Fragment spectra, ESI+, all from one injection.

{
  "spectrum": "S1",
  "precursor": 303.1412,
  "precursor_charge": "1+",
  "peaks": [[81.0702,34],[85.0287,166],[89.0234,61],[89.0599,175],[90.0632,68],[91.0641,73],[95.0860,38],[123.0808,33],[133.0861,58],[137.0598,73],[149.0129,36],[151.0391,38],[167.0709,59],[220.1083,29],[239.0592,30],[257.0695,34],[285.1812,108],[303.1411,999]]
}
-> C12H24NaO7+; most likely C12H24O7 as [M+Na]+. No structure assigned. This ion alone may not settle the call. Confidence 0.75. Observed at 90 s.
Fragment ions: 303.1411 = C12H24NaO7+ (precursor); 167.0709 = C9H11O3+; 151.0391 = C8H7O3+; 137.0598 = C8H9O2+; 133.0861 = C6H13O3+; 123.0808 = C8H11O+; 95.0860 = C7H11+; 89.0599 = C4H9O2+; 89.0234 = C3H5O3+; 85.0287 = C4H5O2+; 81.0702 = C6H9+

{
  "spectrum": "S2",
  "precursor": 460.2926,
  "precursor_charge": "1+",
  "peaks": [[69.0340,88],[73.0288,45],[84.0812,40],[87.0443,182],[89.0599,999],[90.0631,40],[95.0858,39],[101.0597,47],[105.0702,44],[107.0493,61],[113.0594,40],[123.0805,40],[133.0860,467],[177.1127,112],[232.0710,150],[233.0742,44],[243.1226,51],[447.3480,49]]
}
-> Tentative composition C20H46NO8S+. This spectrum alone may not be enough to confirm it. Confidence 0.52. Observed at 138 s.
Fragment ions: 243.1226 = C12H19O5+; 177.1127 = C8H17O4+; 133.0860 = C6H13O3+; 123.0805 = C8H11O+; 107.0493 = C7H7O+; 105.0702 = C8H9+; 101.0597 = C5H9O2+; 89.0599 = C4H9O2+; 87.0443 = C4H7O2+; 73.0288 = C3H5O2+; 69.0340 = C4H5O+
Ranked candidates for C20H42O8S [M+NH4]+: CCCCCCCCCCCCOCCOCCOCCOCCOS(=O)(=O)O 0.25; other 0.75

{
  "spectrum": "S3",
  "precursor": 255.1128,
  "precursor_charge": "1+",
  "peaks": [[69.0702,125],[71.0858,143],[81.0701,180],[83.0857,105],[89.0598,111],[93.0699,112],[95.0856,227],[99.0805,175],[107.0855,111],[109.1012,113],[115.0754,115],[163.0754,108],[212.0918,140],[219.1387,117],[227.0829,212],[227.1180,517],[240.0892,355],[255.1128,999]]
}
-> Tentative composition C15H15N2O2+. This spectrum alone may not be enough to confirm it. Confidence 0.62. Observed at 191 s.
Fragment ions: 255.1128 = C15H15N2O2+ (precursor); 240.0892 = C14H12N2O2+•; 227.1180 = C14H15N2O+ loss of CO; 227.0829 = C13H11N2O2+ loss of C2H4; 163.0754 = C10H11O2+ loss of C5H4N2; 107.0855 = C8H11+; 95.0856 = C7H11+; 93.0699 = C7H9+; 81.0701 = C6H9+; 69.0702 = C5H9+

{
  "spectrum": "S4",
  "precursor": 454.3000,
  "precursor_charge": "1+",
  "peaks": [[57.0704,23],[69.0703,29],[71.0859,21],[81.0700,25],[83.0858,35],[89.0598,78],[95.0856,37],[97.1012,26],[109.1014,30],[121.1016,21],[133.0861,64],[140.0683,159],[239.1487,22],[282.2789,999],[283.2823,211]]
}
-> Low-mass fragments fit 89.0598 C4H9O2+. Ranked ion formulas (unconfirmed): C21H44NO9+ 0.27. Observed at 240 s.

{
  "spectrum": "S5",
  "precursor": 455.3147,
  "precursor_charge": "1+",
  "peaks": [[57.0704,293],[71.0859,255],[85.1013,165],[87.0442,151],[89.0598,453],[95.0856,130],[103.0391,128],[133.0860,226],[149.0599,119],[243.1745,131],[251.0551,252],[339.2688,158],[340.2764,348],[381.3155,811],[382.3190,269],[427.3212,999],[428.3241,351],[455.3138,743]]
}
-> Neutral losses: CO to 427.3212, C2H2O3 to 381.3155. Low-mass fragments fit 103.0391 C4H7O3+, 95.0856 C7H11+, 89.0598 C4H9O2+, 87.0442 C4H7O2+, 85.1013 C6H13+, 71.0859 C5H11+, 57.0704 C4H9+. Possible markers: 89.0598 (polyethylene glycol unit). Observed at 271 s.

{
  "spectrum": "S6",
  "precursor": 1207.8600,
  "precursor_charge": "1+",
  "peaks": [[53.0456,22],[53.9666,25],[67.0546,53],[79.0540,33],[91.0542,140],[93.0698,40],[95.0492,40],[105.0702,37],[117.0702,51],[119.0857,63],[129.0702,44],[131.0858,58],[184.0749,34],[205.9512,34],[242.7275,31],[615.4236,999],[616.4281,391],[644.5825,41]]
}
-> Tentative composition C70H120NaO14+. This ion alone may not settle the call. Much of the strong signal is not assigned to this ion. Observed at 301 s.

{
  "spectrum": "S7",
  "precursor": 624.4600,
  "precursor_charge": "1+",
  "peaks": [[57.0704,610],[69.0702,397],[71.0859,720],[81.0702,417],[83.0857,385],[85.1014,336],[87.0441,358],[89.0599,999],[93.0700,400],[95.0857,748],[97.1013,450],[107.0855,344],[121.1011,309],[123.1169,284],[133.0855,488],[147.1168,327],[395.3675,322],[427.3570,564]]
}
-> Low-mass fragments fit 147.1168 C11H15+, 123.1169 C9H15+, 121.1011 C9H13+, 107.0855 C8H11+, 97.1013 C7H13+, 95.0857 C7H11+, 93.0700 C7H9+, 89.0599 C4H9O2+, 87.0441 C4H7O2+, 85.1014 C6H13+, 83.0857 C6H11+, 81.0702 C6H9+, 71.0859 C5H11+, 69.0702 C5H9+, 57.0704 C4H9+. Possible markers: 89.0599 (polyethylene glycol unit). Ranked ion formulas (unconfirmed): C32H67NO8P+ 0.21. Observed at 301 s.

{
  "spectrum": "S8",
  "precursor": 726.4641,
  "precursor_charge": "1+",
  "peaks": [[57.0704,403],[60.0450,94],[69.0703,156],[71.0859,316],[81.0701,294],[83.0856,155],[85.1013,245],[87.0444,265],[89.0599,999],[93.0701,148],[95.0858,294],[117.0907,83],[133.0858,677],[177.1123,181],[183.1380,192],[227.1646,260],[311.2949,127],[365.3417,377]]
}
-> Low-mass fragments fit 95.0858 C7H11+, 93.0701 C7H9+, 89.0599 C4H9O2+, 87.0444 C4H7O2+, 85.1013 C6H13+, 83.0856 C6H11+, 81.0701 C6H9+, 71.0859 C5H11+, 69.0703 C5H9+, 60.0450 C2H6NO+, 57.0704 C4H9+. Possible markers: 89.0599 (polyethylene glycol unit). Ranked ion formulas (unconfirmed): C35H68NO14+ 0.15. Observed at 329 s.

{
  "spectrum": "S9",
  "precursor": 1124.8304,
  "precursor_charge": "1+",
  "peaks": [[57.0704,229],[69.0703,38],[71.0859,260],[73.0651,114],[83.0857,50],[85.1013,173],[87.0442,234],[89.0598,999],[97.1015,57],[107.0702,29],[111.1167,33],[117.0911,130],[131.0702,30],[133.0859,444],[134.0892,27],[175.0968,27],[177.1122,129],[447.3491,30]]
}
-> [M+NH4]+ of C56H114O20; a weak lead is CCCCCCCCCCCCCCCCCCOCCOCCOCCOCCOCCOCCOCCOCCOCCOCCOCCOCCOCCOCCOCCOCCOCCOCCOCCO or something close to it. Confidence 0.50. Observed at 341 s.
Fragment ions: 177.1122 = C8H17O4+; 133.0859 = C6H13O3+; 117.0911 = C6H13O2+; 97.1015 = C7H13+; 89.0598 = C4H9O2+; 87.0442 = C4H7O2+; 85.1013 = C6H13+; 83.0857 = C6H11+; 73.0651 = C4H9O+; 71.0859 = C5H11+; 57.0704 = C4H9+
Ranked candidates for C56H114O20 [M+NH4]+: CCCCCCCCCCCCCCCCCCOCCOCCOCCOCCOCCOCCOCCOCCOCCOCCOCCOCCOCCOCCOCCOCCOCCOCCOCCO 0.41; other 0.59

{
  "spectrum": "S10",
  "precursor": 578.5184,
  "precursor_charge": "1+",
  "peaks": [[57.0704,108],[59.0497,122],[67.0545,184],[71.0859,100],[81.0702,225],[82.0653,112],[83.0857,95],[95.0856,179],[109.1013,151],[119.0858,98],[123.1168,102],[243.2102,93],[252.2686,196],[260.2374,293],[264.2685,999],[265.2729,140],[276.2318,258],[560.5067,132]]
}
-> A weak lead: Cer 36:3;O3, C36H67NO4, [M+H]+. Confidence 0.81. Observed at 355 s.
Fragment ions: 560.5067 = C36H66NO3+ loss of H2O; 276.2318 = C18H30NO+; 264.2685 = C18H34N+; 260.2374 = C18H30N+; 252.2686 = C17H34N+; 243.2102 = C18H27+; 123.1168 = C9H15+; 119.0858 = C9H11+; 109.1013 = C8H13+; 95.0856 = C7H11+; 83.0857 = C6H11+; 82.0653 = C5H8N+; 81.0702 = C6H9+; 71.0859 = C5H11+; 67.0545 = C5H7+; 59.0497 = C3H7O+; 57.0704 = C4H9+

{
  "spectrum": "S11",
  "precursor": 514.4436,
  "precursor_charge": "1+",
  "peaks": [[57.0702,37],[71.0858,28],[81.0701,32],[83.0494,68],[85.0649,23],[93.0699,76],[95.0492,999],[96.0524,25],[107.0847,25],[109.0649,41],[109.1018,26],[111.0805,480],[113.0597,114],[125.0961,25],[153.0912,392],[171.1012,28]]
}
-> Low-mass fragments fit 93.0699 C7H9+, 83.0494 C5H7O+. Ranked ion formulas (unconfirmed): C30H60NO5+ 0.42. Observed at 366 s.

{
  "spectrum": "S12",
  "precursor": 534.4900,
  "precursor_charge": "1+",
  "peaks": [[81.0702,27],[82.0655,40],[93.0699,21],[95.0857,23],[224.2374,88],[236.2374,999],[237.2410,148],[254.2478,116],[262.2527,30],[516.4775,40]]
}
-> A weak lead: Cer 34:3;O2, C34H63NO3, [M+H]+. Confidence 0.68. Observed at 366 s.
Fragment ions: 254.2478 = C16H32NO+; 236.2374 = C16H30N+; 224.2374 = C15H30N+

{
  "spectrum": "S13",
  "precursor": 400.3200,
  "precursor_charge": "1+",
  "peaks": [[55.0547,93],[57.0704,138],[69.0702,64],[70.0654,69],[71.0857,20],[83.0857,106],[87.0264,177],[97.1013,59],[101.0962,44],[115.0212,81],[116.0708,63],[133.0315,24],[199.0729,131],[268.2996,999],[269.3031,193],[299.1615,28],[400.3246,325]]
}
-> Low-mass fragments fit 116.0708 C5H10NO2+, 97.1013 C7H13+, 83.0857 C6H11+, 70.0654 C4H8N+, 69.0702 C5H9+, 57.0704 C4H9+, 55.0547 C4H7+. Ranked ion formulas (unconfirmed): C26H42NO2+ 0.22. Observed at 374 s.

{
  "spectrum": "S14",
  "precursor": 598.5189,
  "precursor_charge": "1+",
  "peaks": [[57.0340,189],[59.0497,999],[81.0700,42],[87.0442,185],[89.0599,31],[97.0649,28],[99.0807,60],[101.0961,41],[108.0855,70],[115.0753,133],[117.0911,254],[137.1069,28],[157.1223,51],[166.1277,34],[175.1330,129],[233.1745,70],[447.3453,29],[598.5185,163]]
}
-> Ranked ion formulas (unconfirmed): C39H68NO3+ 0.56. If C39H68NO3+: main product ions: 175.1330 C9H19O3+, 157.1223 C9H17O2+, 117.0911 C6H13O2+, 115.0753 C6H11O2+, 101.0961 C6H13O+, 99.0807 C6H11O+, 87.0442 C4H7O2+, 81.0700 C6H9+, 59.0497 C3H7O+, 57.0340 C3H5O+. Observed at 407 s.

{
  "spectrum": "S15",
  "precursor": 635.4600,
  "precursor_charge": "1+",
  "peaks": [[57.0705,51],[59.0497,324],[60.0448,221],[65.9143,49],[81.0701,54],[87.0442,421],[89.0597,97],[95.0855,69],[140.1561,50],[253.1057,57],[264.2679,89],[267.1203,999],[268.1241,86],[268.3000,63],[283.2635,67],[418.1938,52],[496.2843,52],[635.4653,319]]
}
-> Low-mass fragments fit 95.0855 C7H11+, 89.0597 C4H9O2+, 87.0442 C4H7O2+, 81.0701 C6H9+, 60.0448 C2H6NO+, 59.0497 C3H7O+, 57.0705 C4H9+. Observed at 414 s.

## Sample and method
Organism: Homo sapiens
Acquired on: Q Exactive
Time: day 4
Extract: ethanol-water (9:1)
Method: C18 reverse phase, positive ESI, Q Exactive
Material: feces
